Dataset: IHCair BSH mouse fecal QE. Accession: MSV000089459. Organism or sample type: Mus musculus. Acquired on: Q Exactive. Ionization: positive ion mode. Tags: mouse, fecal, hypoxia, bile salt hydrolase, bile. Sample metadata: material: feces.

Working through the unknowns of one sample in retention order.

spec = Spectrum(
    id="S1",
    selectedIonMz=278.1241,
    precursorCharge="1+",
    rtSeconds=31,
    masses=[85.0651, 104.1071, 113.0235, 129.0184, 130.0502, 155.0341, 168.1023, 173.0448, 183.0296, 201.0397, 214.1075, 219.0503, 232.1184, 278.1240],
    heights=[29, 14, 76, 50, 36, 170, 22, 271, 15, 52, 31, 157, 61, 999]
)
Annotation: Tentatively C[N+](C)(C)CCOC(=O)CC(O)(CC(=O)O)C(=O)O (C11H20NO7, [M]+). Estimated probability 0.57.
Peak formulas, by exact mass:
- 85.0651 C5H9O+
- 104.1071 C5H14NO+
- 113.0235 C5H5O3+
- 129.0184 C5H5O4+
- 130.0502 C5H8NO3+
- 168.1023 C9H14NO2+
- 173.0448 C7H9O5+
- 183.0296 C8H7O5+ (loss of C3H13NO2)
- 201.0397 C8H9O6+ (loss of C3H11NO)
- 214.1075 C10H16NO4+ (loss of CH2O2 + H2O)
- 219.0503 C8H11O7+ (loss of C3H9N)
- 232.1184 C10H18NO5+ (loss of CH2O2)
- 278.1240 C11H20NO7+ (precursor)
Candidates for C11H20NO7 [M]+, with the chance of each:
- C[N+](C)(C)CCOC(=O)CC(O)(CC(=O)O)C(=O)O 57%
- C[N+](C)(C)CCOC(=O)C(O)(CC(=O)O)CC(=O)O 12%
- C[N+](C)(C)CCOC(=O)CC(C(=O)O)C(O)C(=O)O 6%
- none of these 25%

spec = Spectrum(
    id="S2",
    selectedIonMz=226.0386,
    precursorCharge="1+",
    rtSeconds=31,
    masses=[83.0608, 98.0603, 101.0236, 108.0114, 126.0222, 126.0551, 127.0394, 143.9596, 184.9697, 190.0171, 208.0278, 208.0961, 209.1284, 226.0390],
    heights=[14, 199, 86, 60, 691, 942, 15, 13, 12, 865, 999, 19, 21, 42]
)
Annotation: Likely succinoyltaurine, O=C(O)CCC(=O)NCCS(=O)(=O)O (C6H11NO6S, [M+H]+). Estimated probability 0.78.
Peak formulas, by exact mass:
- 98.0603 C5H8NO+
- 101.0236 C4H5O3+ (piece *C(=O)CCC(=O)O)
- 108.0114 C2H6NO2S+
- 126.0222 C2H8NO3S+
- 126.0551 C6H8NO2+ (loss of H4O4S)
- 190.0171 C6H8NO4S+ (loss of 2 H2O)
- 208.0278 C6H10NO5S+ (loss of H2O)
- 226.0390 C6H12NO6S+ (precursor)
Candidates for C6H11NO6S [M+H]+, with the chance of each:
- succinoyltaurine, O=C(O)CCC(=O)NCCS(=O)(=O)O 78%
- none of these 22%

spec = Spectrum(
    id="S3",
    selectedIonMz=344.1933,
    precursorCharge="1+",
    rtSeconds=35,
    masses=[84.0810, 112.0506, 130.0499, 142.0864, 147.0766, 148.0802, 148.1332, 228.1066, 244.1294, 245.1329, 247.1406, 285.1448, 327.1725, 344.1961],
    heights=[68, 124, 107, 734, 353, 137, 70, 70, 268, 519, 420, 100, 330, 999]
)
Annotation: By mass alone: 148.1332 C7H18NO2+, 147.0766 C5H11N2O3+, 142.0864 C7H12NO2+, 130.0499 C5H8NO3+, 112.0506 C4H6N3O+, 84.0810 C5H10N+. No formula scored well. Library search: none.
